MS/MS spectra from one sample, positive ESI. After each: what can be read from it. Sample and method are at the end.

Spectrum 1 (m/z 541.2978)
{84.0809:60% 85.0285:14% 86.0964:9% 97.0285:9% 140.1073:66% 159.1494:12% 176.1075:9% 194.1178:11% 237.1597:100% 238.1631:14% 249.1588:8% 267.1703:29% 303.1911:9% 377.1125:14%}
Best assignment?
By mass alone: 159.1494 C8H19N2O+, 140.1073 C8H14NO+, 97.0285 C5H5O2+, 86.0964 C5H12N+, 85.0285 C4H5O2+, 84.0809 C5H10N+. Often a marker: 84.0809 (lysine or pipecolate immonium); isomers are possible. Formula candidates: C24H49N2O7S2+, score 0.12; C24H41N6O8+, score 0.09. Elutes at 27 s.

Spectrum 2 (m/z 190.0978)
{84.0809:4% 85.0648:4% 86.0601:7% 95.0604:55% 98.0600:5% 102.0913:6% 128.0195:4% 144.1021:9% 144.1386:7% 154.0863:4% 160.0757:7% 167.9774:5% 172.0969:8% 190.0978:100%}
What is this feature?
Tentative composition C10H12N3O+. The call may need more than this one scan. Elutes at 30 s.
Annotated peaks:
  85.0648: C5H9O+ (C5H3N3 lost)
  86.0601: C4H8NO+ (C6H4N2 lost)
  95.0604: C5H7N2+ (C5H5NO lost)
  98.0600: C5H8NO+ (C5H4N2 lost)
  190.0978: precursor

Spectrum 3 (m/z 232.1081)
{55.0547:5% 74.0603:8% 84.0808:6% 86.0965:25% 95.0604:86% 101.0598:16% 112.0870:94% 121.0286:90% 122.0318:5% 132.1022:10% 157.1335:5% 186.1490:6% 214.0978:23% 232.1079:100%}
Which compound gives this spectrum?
Tentatively 4-hydroxy-N-[2-(1H-imidazol-5-yl)ethyl]benzamide, O=C(NCCc1cnc[nH]1)c1ccc(O)cc1 (C12H13N3O2, [M+H]+). Elutes at 31 s.
Annotated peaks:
  55.0547: C4H7+ (C8H7N3O2 lost)
  74.0603: C3H8NO+ (C9H6N2O lost)
  84.0808: C5H10N+ (C7H4N2O2 lost)
  95.0604: C5H7N2+ (C7H7NO2 lost)
  101.0598: C5H9O2+ (C7H5N3 lost)
  112.0870: C5H10N3+ (C7H4O2 lost)
  121.0286: C7H5O2+ (C5H9N3 lost)
  214.0978: C12H12N3O+ (H2O lost)
  232.1079: precursor
Chance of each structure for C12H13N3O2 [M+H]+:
  4-hydroxy-N-[2-(1H-imidazol-5-yl)ethyl]benzamide, O=C(NCCc1cnc[nH]1)c1ccc(O)cc1 54%
  other 46%

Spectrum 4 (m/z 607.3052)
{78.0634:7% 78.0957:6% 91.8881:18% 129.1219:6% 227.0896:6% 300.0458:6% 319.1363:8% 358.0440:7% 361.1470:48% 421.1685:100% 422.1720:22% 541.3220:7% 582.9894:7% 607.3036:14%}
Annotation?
Tentative composition C25H48N2NaO13+. Another ion of the same compound would help confirm this. Elutes at 32 s.
Annotated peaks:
  227.0896: C9H16NaO5+
  319.1363: C12H24NaO8+
  361.1470: C14H26NaO9+
  421.1685: C16H30NaO11+ (C9H18N2O2 lost)
  607.3036: precursor

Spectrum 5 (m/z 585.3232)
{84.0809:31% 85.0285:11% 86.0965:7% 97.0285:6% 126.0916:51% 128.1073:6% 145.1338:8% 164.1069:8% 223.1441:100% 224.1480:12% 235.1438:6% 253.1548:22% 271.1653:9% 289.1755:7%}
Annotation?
Tentative composition C25H49N2O13+. Elutes at 32 s.
Annotated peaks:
  84.0809: C5H10N+
  85.0285: C4H5O2+
  86.0965: C5H12N+
  97.0285: C5H5O2+
  126.0916: C7H12NO+
  128.1073: C7H14NO+
  145.1338: C7H17N2O+
  164.1069: C10H14NO+
  223.1441: C12H19N2O2+
  235.1438: C13H19N2O2+
  253.1548: C13H21N2O3+
  271.1653: C13H23N2O4+
  289.1755: C13H25N2O5+

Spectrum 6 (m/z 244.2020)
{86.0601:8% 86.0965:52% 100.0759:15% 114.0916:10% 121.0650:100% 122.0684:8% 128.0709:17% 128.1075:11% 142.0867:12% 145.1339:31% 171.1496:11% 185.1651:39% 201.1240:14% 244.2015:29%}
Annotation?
Tentative composition C12H26N3O2+. Elutes at 34 s.
Annotated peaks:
  86.0601: C4H8NO+ (C8H18N2O lost)
  86.0965: C5H12N+ (C7H14N2O2 lost)
  100.0759: C5H10NO+ (C7H16N2O lost)
  114.0916: C6H12NO+ (C6H14N2O lost)
  121.0650: C8H9O+ (C4H17N3O lost)
  128.0709: C6H10NO2+ (C6H16N2 lost)
  128.1075: C7H14NO+ (C5H12N2O lost)
  142.0867: C7H12NO2+ (C5H14N2 lost)
  145.1339: C7H17N2O+ (C5H9NO lost)
  171.1496: C9H19N2O+ (C3H7NO lost)
  185.1651: C10H21N2O+ (C2H5NO lost)
  244.2015: precursor

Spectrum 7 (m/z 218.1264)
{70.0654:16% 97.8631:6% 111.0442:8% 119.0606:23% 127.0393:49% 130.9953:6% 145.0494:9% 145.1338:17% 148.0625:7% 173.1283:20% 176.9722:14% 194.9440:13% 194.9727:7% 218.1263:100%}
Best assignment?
The ion is C10H17N3NaO+. Another ion of the same compound would help confirm this. Elutes at 40 s.

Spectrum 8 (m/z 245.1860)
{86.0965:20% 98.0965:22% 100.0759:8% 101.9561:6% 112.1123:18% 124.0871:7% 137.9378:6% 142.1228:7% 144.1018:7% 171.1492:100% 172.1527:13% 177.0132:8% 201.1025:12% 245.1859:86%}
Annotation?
Likely formula C12H24N2O3 ([M+H]+, ion C12H25N2O3+). Likely class: Carboxylic acids and derivatives. Elutes at 42 s.
Annotated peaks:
  86.0965: C5H12N+ (C7H13NO3 lost)
  98.0965: C6H12N+ (C6H13NO3 lost)
  100.0759: C5H10NO+ (C7H15NO2 lost)
  112.1123: C7H14N+ (C5H11NO3 lost)
  142.1228: C8H16NO+ (C4H9NO2 lost)
  144.1018: C7H14NO2+ (C5H11NO lost)
  171.1492: C9H19N2O+ (C3H6O2 lost)
  245.1859: precursor

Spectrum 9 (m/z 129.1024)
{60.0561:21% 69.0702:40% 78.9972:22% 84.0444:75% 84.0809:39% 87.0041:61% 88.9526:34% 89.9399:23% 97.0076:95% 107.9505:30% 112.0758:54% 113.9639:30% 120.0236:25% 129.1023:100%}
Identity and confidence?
Likely formula C6H12N2O ([M+H]+, ion C6H13N2O+). Much of the strong signal is not assigned to this ion. Elutes at 52 s.

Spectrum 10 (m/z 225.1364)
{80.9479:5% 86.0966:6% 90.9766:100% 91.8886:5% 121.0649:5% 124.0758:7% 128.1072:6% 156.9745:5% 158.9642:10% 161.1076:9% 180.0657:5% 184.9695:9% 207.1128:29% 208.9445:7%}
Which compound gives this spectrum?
Tentative composition C10H22KN2O+. Another ion of the same compound would help confirm this. Much of the strong signal is not assigned to this ion. Elutes at 60 s.

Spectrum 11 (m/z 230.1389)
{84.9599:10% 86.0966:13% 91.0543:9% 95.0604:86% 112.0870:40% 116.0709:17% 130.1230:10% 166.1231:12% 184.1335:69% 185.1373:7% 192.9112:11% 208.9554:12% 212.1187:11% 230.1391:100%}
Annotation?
Tentative composition C11H20NO4+. Elutes at 60 s.

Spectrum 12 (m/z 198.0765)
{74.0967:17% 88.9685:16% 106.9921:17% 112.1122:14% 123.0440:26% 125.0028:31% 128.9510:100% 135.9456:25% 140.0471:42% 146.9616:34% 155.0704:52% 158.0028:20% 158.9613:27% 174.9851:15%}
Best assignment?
Neutral losses: HNCO to 155.0704, C2H5NO2 to 123.0440. By mass alone: 155.0704 C8H11O3+, 123.0440 C7H7O2+. Elutes at 66 s.

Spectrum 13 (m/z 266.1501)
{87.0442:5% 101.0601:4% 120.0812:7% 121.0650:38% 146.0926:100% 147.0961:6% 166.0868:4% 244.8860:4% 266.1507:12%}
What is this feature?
Tentative composition C13H20N3O3+. Elutes at 66 s.
Annotated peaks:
  87.0442: C4H7O2+ (C9H13N3O lost)
  101.0601: C5H9O2+ (C8H11N3O lost)
  120.0812: C8H10N+ (C5H10N2O3 lost)
  121.0650: C8H9O+ (C5H11N3O2 lost)
  146.0926: C5H12N3O2+ (C8H8O lost)
  166.0868: C9H12NO2+ (C4H8N2O lost)
  266.1507: precursor

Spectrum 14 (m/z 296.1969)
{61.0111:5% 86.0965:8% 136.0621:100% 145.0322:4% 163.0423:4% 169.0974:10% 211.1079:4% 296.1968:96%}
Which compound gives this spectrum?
By mass alone: 169.0974 C8H13N2O2+, 86.0965 C5H12N+. Elutes at 67 s.

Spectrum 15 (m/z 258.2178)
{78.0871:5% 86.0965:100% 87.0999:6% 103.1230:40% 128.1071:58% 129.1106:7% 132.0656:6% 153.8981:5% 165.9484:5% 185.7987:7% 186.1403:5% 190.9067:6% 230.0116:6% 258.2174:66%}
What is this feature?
By mass alone: 128.1071 C7H14NO+, 103.1230 C5H15N2+, 86.0965 C5H12N+. Often a marker: 86.0965 (leucine or isoleucine immonium); isomers are possible. Formula candidates: C13H28N3O2+, score 0.19. Elutes at 71 s.

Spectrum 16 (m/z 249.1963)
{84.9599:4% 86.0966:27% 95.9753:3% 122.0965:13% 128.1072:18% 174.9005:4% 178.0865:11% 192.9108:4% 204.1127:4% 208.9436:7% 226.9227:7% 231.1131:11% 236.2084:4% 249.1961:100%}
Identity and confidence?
Likely formula C15H24N2O ([M+H]+, ion C15H25N2O+). Elutes at 72 s.

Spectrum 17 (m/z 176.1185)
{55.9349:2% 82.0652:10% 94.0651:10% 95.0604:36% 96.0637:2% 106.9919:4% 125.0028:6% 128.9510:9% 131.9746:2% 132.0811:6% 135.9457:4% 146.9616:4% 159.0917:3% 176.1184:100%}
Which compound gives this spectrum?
Likely formula C10H13N3 ([M+H]+, ion C10H14N3+). Elutes at 73 s.
Annotated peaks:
  82.0652: C5H8N+ (C5H6N2 lost)
  94.0651: C6H8N+ (C4H6N2 lost)
  95.0604: C5H7N2+ (C5H7N lost)
  132.0811: C9H10N+ (CH4N2 lost)
  159.0917: C10H11N2+ (NH3 lost)
  176.1184: precursor

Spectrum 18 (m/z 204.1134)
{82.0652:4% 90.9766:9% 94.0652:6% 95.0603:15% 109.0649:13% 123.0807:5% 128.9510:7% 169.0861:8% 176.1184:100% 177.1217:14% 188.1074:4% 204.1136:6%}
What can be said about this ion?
Tentative composition C11H14N3O+. The call may need more than this one scan. Elutes at 97 s.
Annotated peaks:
  82.0652: C5H8N+ (C6H6N2O lost)
  94.0652: C6H8N+ (C5H6N2O lost)
  95.0603: C5H7N2+ (C6H7NO lost)
  109.0649: C7H9O+ (C4H5N3 lost)
  123.0807: C8H11O+ (C3H3N3 lost)
  176.1184: C10H14N3+ (CO lost)
  204.1136: precursor

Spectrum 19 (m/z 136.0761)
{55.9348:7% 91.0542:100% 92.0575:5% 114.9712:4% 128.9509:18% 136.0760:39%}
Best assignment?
The ion is C8H10NO+. This scan alone may not settle the call. Elutes at 110 s.
Annotated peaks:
  91.0542: C7H7+ (CH3NO lost)
  136.0760: precursor

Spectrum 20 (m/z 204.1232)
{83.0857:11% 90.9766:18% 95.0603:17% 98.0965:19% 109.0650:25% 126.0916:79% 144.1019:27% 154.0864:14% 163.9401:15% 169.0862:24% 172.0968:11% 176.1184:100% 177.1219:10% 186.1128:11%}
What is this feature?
The ion is C9H18NO4+. Elutes at 113 s.
Annotated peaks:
  83.0857: C6H11+ (C3H7NO4 lost)
  98.0965: C6H12N+ (C3H6O4 lost)
  109.0650: C7H9O+ (C2H9NO3 lost)
  126.0916: C7H12NO+ (C2H6O3 lost)
  144.1019: C7H14NO2+ (C2H4O2 lost)
  154.0864: C8H12NO2+ (CH6O2 lost)
  169.0862: C9H13O3+ (H2O + NH3 lost)
  172.0968: C8H14NO3+ (CH4O lost)
  186.1128: C9H16NO3+ (H2O lost)

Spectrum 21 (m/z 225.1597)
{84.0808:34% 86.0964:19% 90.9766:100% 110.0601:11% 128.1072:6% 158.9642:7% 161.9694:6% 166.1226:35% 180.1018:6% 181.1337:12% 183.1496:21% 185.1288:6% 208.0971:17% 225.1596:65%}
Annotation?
Likely formula C12H17NO2 ([M+NH4]+, ion C12H21N2O2+). Likely class: Phenols. This scan alone may not settle the call. Elutes at 121 s.
Annotated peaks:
  84.0808: C5H10N+ (C7H11NO2 lost)
  86.0964: C5H12N+ (C7H9NO2 lost)
  110.0601: C6H8NO+ (C6H13NO lost)
  128.1072: C7H14NO+ (C5H7NO lost)
  166.1226: C10H16NO+ (C2H5NO lost)
  180.1018: C10H14NO2+ (C2H7N lost)
  181.1337: C10H17N2O+ (C2H4O lost)
  183.1496: C10H19N2O+ (C2H2O lost)
  185.1288: C9H17N2O2+ (C3H4 lost)
  225.1596: precursor

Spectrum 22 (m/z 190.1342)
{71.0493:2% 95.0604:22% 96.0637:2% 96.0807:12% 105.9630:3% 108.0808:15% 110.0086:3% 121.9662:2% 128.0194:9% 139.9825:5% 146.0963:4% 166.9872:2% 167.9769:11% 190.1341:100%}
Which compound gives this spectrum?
Tentative composition C11H16N3+. The call may need more than this one scan. Elutes at 131 s.
Annotated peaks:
  95.0604: C5H7N2+ (C6H9N lost)
  96.0807: C6H10N+ (C5H6N2 lost)
  108.0808: C7H10N+ (C4H6N2 lost)
  146.0963: C10H12N+ (CH4N2 lost)
  190.1341: precursor
Chance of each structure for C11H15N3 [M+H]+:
  5-[2-(2,5-dimethylpyrrol-1-yl)ethyl]-1H-imidazole, Cc1ccc(C)n1CCc1cnc[nH]1 30%
  other 70%

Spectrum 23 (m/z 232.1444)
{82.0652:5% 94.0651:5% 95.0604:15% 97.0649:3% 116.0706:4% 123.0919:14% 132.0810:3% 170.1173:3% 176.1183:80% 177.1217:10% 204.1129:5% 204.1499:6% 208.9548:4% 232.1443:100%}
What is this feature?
Tentative composition C13H18N3O+. Elutes at 145 s.
Annotated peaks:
  82.0652: C5H8N+ (C8H10N2O lost)
  94.0651: C6H8N+ (C7H10N2O lost)
  95.0604: C5H7N2+ (C8H11NO lost)
  123.0919: C7H11N2+ (C6H7NO lost)
  132.0810: C9H10N+ (C4H8N2O lost)
  176.1183: C10H14N3+ (C3H4O lost)
  204.1129: C11H14N3O+ (C2H4 lost)
  204.1499: C12H18N3+ (CO lost)
  232.1443: precursor

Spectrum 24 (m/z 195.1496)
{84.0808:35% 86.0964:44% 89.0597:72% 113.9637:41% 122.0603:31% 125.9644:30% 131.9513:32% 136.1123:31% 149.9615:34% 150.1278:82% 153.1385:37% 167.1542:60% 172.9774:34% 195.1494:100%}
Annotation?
Tentative composition C11H19N2O+. The call may need more than this one scan. Elutes at 147 s.
Annotated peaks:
  84.0808: C5H10N+ (C6H9NO lost)
  86.0964: C5H12N+ (C6H7NO lost)
  122.0603: C7H8NO+ (C4H11N lost)
  136.1123: C9H14N+ (C2H5NO lost)
  150.1278: C10H16N+ (CH3NO lost)
  153.1385: C9H17N2+ (C2H2O lost)
  167.1542: C10H19N2+ (CO lost)
  195.1494: precursor

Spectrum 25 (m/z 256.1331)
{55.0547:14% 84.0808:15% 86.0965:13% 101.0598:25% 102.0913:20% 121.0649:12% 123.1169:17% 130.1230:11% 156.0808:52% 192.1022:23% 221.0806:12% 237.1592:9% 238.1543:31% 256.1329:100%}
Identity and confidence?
Tentative composition C16H18NO2+. Elutes at 148 s.
Annotated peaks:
  55.0547: C4H7+
  84.0808: C5H10N+ (C11H8O2 lost)
  86.0965: C5H12N+ (C11H6O2 lost)
  101.0598: C5H9O2+ (C11H9N lost)
  102.0913: C5H12NO+ (C11H6O lost)
  121.0649: C8H9O+ (C8H9NO lost)
  156.0808: C11H10N+ (C5H8O2 lost)
  192.1022: C11H14NO2+ (C5H4 lost)
  256.1329: precursor

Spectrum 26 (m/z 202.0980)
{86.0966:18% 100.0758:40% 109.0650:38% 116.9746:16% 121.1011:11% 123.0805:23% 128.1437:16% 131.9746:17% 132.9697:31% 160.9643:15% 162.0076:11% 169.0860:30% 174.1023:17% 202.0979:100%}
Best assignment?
Tentative composition C11H12N3O+. Possibly formed in the source. Elutes at 148 s.

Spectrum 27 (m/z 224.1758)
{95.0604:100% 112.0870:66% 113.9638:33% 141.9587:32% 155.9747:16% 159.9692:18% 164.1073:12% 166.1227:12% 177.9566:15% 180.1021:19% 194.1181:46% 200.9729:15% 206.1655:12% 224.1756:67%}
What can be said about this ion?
Likely N-[2-(1H-imidazol-5-yl)ethyl]heptanamide, CCCCCCC(=O)NCCc1cnc[nH]1 or a close isomer (C12H21N3O, [M+H]+). Elutes at 158 s.
Annotated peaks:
  95.0604: C5H7N2+ (C7H15NO lost)
  112.0870: C5H10N3+ (C7H12O lost)
  164.1073: C10H14NO+ (C2H8N2 lost)
  166.1227: C10H16NO+ (C2H6N2 lost)
  206.1655: C12H20N3+ (H2O lost)
  224.1756: precursor

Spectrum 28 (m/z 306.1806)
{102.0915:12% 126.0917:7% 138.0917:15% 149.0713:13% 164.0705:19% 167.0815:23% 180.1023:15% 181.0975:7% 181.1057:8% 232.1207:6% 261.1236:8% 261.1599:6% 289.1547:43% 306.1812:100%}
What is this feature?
Tentative composition C16H24N3O3+. Elutes at 162 s.
Annotated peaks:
  102.0915: C5H12NO+
  126.0917: C7H12NO+ (C9H12N2O2 lost)
  138.0917: C8H12NO+ (C8H12N2O2 lost)
  149.0713: C8H9N2O+ (C8H15NO2 lost)
  164.0705: C9H10NO2+ (C7H14N2O lost)
  167.0815: C8H11N2O2+ (C8H13NO lost)
  180.1023: C10H14NO2+ (C6H10N2O lost)
  181.0975: C9H13N2O2+ (C7H11NO lost)
  232.1207: C13H16N2O2+•
  261.1236: C14H17N2O3+ (C2H7N lost)
  261.1599: C15H21N2O2+ (CH3NO lost)
  289.1547: C16H21N2O3+ (NH3 lost)
  306.1812: precursor

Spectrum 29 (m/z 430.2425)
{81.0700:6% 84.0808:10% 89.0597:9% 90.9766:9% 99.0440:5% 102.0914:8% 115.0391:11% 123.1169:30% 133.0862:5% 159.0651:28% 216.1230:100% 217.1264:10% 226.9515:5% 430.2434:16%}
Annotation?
[M+H]+ of C21H35NO8, probably COC(=O)CCC(=O)OCCN1C(C)(C)CC(OC(=O)CCC(=O)OC)CC1(C)C. Likely class: Carboxylic acids and derivatives. Elutes at 172 s.
Annotated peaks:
  81.0700: C6H9+
  84.0808: C5H10N+ tetrahydropyridinium (piperidine type)
  89.0597: C4H9O2+ from *CCC(=O)OC
  99.0440: C5H7O2+
  102.0914: C5H12NO+
  115.0391: C5H7O3+ from *C(=O)CCC(=O)OC
  123.1169: C9H15+
  133.0862: C6H13O3+
  159.0651: C7H11O4+ from *CCOC(=O)CCC(=O)OC
  216.1230: C10H18NO4+
  430.2434: precursor
Chance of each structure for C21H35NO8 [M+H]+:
  COC(=O)CCC(=O)OCCN1C(C)(C)CC(OC(=O)CCC(=O)OC)CC1(C)C 77%
  other 23%

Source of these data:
Species: Homo sapiens
MS platform: Q Exactive
Method: positive mode, Q Exactive
Clinical group: schizophrenia
Material: stool
Title: Schizophrenia and aging study
